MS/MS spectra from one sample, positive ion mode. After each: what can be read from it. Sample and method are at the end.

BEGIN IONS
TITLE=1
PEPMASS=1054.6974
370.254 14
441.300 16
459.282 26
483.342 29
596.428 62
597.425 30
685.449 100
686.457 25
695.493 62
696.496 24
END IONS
Tentative composition C53H96N7O14+. (p = 0.79). Retention time: 8.2 min.
Ranked candidates for C53H95N7O14 [M+H]+: Gageostatin B, CCC(C)CC(C)CCCCCC(O)CC(=O)NC(CCC(=O)O)C(=O)NC(CC(C)C)C(=O)NC(CC(C)C)C(=O)NC(C(=O)NC(CC(=O)O)C(=O)NC(CC(C)C)C(=O)NC(CC(C)C)C(=O)O)C(C)C (9%); CCC(C)CCCCCCCCC(O)CC(=O)NC(CCC(=O)O)C(=O)NC(CC(C)C)C(=O)NC(CC(C)C)C(=O)NC(C(=O)NC(CC(=O)O)C(=O)NC(CC(C)C)C(=O)NC(CC(C)C)C(=O)O)C(C)C (5%); CCC(C)CCCCCCCC(O)CC(=O)NC(CCC(=O)O)C(=O)NC(CC(=O)NC(CC(C)C)C(=O)NC(C(=O)NC(CC(=O)O)C(=O)NC(CC(C)C)C(=O)NC(CC(C)C)C(=O)O)C(C)C)CC(C)C (4%); not listed (82%)

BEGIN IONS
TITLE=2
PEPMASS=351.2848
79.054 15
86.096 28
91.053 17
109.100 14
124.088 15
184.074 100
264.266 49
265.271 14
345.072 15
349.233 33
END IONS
Small ions: 86.096 C5H12N+, 79.054 C6H7+. Formula: undetermined. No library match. Retention time: 8.3 min.

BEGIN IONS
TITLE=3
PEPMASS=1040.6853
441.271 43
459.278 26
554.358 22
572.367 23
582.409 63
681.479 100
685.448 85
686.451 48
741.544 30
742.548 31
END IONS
Tentative composition C52H94N7O14+. (p = 0.57). Retention time: 8.0 min.
Ranked candidates for C52H93N7O14 [M+H]+: Gageostatin A, CCC(C)CCCCCCCC(O)CC(=O)NC(CCC(=O)O)C(=O)NC(CC(C)C)C(=O)NC(CC(C)C)C(=O)NC(C(=O)NC(CC(=O)O)C(=O)NC(CC(C)C)C(=O)NC(CC(C)C)C(=O)O)C(C)C (18%); CC(C)CCCCCCCCC(O)CC(=O)NC(CCC(=O)O)C(=O)NC(CC(C)C)C(=O)NC(CC(C)C)C(=O)NC(C(=O)NC(CC(=O)O)C(=O)NC(CC(C)C)C(=O)NC(CC(C)C)C(=O)O)C(C)C (8%); CC(C)CCCCCCCC(O)CC(=O)NC(CCC(=O)O)C(=O)NC(CC(=O)NC(CC(C)C)C(=O)NC(C(=O)NC(CC(=O)O)C(=O)NC(CC(C)C)C(=O)NC(CC(C)C)C(=O)O)C(C)C)CC(C)C (5%); not listed (69%)

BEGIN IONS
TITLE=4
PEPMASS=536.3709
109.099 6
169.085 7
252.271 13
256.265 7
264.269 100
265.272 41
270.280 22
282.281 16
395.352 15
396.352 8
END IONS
Tentative composition C27H55NO7P+. This scan alone may not settle the call. (p = 0.74). Retention time: 8.3 min.
Peaks: 256.265: C16H34NO+; 264.269: C18H34N+; 270.280: C17H36NO+; 282.281: C18H36NO+; 395.352: C25H47O3+

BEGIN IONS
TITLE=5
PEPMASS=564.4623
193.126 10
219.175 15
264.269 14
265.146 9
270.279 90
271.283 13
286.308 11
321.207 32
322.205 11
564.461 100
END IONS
Tentative composition C34H62NO5+. (p = 0.57). Retention time: 8.2 min.
Peaks: 219.175: C15H23O+; 264.269: C18H34N+; 270.279: C17H36NO+; 321.207: C19H29O4+; 564.461: C34H62NO5+ (precursor)

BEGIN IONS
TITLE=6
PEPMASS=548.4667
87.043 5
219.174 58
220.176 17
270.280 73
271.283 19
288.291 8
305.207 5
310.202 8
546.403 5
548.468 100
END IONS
Candidate ion formulas, none certain: C34H62NO4+ (score 0.78, explains 51%). If C34H62NO4+: fragment formulas: 310.202 C17H28NO4+, 288.291 C17H38NO2+, 270.280 C17H36NO+, 219.174 C15H23O+, 87.043 C4H7O2+. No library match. Retention time: 8.3 min.

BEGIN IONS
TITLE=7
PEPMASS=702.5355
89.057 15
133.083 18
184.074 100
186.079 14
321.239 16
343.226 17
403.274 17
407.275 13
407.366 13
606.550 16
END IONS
Formula: undetermined. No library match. Retention time: 7.9 min.

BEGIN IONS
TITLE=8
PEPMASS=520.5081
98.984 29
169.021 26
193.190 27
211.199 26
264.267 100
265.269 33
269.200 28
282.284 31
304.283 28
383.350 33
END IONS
Tentative composition C34H66NO2+. Some main peaks are unassigned, so the spectrum may be mixed. Retention time: 8.4 min.

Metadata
Source given for the study: Homo sapiens
Instrument: maXis
Material: fermented food
Food sample: FF5
Project: CF Sputum vs. Food
MassIVE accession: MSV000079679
